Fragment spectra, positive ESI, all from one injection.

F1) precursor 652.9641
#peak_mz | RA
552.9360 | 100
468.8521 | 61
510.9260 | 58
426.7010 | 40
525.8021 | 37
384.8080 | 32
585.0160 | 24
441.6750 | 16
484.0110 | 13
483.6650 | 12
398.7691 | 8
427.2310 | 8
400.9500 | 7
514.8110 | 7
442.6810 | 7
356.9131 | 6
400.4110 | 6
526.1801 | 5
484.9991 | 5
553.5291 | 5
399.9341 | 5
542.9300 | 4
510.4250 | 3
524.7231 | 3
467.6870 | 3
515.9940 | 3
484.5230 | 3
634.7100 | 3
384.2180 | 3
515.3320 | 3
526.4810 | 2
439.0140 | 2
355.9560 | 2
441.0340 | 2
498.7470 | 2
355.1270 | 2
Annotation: Reads as inorganic or metal-containing ion. Retention 2647 s.

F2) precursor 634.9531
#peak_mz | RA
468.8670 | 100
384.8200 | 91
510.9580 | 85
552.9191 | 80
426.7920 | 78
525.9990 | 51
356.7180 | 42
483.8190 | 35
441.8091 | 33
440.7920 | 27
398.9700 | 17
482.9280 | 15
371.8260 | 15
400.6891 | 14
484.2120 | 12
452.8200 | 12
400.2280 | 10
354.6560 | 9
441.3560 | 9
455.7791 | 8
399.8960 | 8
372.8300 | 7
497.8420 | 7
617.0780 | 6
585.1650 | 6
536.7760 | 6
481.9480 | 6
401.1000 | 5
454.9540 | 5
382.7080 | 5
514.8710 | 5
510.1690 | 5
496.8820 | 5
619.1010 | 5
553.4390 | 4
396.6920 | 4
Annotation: Reads as inorganic or metal-containing ion. Retention 2647 s.

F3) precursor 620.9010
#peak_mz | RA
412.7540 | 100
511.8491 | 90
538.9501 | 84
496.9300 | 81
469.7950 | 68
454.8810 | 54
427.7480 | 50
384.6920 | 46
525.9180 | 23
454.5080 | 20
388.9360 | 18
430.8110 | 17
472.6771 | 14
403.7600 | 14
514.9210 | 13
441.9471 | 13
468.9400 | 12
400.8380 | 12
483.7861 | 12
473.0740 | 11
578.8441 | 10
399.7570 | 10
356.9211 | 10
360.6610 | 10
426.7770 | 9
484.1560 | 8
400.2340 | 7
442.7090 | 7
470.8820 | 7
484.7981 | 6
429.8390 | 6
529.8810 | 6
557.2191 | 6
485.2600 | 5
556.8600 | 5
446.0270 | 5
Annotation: Reads as inorganic or metal-containing ion. Retention 2647 s.

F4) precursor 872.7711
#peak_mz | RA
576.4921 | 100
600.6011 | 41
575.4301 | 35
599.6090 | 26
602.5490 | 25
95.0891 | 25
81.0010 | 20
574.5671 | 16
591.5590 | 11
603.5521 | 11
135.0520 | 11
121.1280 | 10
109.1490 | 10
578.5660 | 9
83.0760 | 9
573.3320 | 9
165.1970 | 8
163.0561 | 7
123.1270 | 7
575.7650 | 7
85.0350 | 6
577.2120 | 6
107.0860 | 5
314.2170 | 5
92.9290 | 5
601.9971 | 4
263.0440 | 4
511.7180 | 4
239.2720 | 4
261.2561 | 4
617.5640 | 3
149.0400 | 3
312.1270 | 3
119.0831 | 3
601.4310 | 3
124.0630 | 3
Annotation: Tentative composition C55H102NO6+. Retention 2647 s.

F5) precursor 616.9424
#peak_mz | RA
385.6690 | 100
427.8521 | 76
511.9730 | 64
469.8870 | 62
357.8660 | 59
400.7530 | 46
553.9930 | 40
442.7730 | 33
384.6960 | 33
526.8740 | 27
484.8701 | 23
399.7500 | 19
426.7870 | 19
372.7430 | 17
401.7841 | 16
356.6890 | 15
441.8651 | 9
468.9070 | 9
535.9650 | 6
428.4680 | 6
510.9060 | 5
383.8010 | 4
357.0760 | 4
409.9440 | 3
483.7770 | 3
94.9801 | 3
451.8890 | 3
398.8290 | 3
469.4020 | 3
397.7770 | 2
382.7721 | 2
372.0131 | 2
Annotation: Reads as inorganic or metal-containing ion. Retention 2647 s.

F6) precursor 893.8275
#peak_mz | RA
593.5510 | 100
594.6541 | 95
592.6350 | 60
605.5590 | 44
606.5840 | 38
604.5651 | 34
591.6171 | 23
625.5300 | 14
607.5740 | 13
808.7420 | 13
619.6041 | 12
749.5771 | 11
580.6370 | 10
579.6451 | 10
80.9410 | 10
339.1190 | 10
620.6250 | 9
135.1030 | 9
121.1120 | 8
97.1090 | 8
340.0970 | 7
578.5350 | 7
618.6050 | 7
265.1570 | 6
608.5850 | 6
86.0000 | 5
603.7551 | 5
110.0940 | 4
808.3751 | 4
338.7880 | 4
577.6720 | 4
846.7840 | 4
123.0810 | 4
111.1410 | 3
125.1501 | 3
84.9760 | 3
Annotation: Tentative composition C55H109N2O6+. This ion alone may not settle the call. Retention 2647 s.

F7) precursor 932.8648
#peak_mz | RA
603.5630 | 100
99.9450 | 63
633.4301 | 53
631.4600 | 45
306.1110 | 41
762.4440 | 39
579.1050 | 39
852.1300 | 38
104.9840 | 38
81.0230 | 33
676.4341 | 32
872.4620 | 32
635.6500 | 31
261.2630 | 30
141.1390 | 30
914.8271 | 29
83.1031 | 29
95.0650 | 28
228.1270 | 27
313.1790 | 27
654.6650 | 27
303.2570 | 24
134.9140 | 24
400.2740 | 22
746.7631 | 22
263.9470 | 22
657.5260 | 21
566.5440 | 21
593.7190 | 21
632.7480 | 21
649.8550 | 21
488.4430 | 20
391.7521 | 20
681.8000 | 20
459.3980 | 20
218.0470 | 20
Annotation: Tentative composition C59H114NO6+. Retention 2647 s.

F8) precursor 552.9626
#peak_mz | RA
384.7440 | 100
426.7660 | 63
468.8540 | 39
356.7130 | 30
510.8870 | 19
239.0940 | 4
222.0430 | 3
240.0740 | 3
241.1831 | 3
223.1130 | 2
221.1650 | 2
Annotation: Reads as inorganic or metal-containing ion. Retention 2647 s.

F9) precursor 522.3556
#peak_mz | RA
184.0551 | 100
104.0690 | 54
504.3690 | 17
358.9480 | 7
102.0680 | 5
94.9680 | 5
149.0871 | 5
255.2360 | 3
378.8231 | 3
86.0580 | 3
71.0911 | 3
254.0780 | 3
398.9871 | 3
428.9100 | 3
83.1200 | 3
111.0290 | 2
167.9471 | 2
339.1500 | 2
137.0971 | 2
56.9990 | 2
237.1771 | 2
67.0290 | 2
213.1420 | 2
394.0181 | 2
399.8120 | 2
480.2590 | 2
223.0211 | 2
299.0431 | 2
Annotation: Tentative composition C26H53NO7P+. This scan alone may not settle the call. Retention 2647 s.

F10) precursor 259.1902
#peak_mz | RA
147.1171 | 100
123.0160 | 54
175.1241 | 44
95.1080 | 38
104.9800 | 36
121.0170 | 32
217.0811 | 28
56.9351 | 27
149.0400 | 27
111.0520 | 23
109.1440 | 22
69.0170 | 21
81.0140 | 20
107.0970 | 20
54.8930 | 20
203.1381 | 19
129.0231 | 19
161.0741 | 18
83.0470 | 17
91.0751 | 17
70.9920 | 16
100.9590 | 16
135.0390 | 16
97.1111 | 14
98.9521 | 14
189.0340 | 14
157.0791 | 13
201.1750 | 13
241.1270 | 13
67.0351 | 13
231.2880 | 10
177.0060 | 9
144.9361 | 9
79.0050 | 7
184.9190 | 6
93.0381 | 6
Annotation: Tentative composition C14H27O4+. Some main peaks are unassigned, so the spectrum may be mixed. Retention 2647 s.

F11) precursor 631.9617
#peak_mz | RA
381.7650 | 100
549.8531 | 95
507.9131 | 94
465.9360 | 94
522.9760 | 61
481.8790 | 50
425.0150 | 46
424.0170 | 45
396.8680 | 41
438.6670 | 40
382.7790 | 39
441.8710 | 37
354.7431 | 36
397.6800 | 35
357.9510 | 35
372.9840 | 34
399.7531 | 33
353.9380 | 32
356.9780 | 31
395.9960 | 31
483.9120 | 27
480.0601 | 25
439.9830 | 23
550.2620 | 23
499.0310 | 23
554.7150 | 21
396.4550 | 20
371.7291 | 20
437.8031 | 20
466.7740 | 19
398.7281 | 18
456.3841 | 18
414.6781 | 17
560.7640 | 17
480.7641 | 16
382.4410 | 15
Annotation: Reads as inorganic or metal-containing ion. Retention 2648 s.

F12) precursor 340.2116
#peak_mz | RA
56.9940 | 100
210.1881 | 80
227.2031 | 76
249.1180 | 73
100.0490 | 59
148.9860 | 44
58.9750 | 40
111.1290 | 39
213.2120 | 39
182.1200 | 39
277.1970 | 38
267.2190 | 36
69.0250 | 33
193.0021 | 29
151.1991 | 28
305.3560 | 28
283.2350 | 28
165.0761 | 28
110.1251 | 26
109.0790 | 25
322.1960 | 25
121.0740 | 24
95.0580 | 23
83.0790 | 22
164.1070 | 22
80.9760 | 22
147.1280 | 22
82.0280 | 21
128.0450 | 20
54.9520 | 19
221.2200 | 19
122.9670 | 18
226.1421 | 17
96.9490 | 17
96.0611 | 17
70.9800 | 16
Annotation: Tentative composition C18H30NO5+. Retention 2648 s.

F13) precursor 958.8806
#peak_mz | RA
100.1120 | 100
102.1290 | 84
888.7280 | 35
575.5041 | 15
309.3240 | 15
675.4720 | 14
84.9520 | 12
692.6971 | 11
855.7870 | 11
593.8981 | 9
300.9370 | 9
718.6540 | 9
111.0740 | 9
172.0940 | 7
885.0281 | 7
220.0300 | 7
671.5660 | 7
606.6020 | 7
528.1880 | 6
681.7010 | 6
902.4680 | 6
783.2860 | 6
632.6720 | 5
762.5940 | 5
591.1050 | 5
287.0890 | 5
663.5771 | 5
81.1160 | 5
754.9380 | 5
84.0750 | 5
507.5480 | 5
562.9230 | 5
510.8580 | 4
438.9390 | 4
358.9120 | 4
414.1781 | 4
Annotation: Tentative composition C61H116NO6+. Retention 2648 s.

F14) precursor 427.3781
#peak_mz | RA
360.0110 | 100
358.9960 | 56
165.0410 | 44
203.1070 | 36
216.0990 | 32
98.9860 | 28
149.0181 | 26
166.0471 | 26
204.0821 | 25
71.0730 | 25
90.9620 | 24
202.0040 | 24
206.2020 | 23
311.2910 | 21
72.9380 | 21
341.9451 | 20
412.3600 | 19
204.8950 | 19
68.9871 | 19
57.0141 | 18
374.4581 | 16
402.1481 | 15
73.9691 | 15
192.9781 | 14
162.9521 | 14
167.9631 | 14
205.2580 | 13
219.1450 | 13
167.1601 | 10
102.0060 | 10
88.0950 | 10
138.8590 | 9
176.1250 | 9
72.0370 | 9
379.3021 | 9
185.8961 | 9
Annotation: Composition C26H51O4+; not identified further. This scan alone may not settle the call. Some main peaks are unassigned, so the spectrum may be mixed. Retention 2648 s.

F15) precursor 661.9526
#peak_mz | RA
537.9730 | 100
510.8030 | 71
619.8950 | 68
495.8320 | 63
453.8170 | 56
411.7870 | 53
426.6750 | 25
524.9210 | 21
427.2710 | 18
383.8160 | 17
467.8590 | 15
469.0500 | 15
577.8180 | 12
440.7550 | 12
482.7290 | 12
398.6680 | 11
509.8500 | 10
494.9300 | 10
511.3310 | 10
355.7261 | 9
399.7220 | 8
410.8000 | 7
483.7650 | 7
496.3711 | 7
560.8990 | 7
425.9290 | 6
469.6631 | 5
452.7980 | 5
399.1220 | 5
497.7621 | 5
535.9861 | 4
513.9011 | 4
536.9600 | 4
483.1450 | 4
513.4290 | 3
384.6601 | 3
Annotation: Reads as inorganic or metal-containing ion. Retention 2648 s.

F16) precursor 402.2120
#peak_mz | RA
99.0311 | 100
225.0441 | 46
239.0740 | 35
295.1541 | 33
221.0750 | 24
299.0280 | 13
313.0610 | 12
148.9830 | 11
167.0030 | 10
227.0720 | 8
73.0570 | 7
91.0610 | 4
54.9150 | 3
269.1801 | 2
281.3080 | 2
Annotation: Reads as siloxane background ion. This scan alone may not settle the call. Retention 2648 s.

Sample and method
Organism: Homo sapiens
MS platform: Orbitrap Eclipse
Preparation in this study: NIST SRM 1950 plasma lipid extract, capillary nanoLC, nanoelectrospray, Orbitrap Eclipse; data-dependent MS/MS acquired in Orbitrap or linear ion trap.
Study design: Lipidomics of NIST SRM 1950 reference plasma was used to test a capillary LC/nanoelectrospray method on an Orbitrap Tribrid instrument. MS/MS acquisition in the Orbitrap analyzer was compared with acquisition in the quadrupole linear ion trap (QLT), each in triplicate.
Method: MS/MS in quadrupole linear ion trap
Material: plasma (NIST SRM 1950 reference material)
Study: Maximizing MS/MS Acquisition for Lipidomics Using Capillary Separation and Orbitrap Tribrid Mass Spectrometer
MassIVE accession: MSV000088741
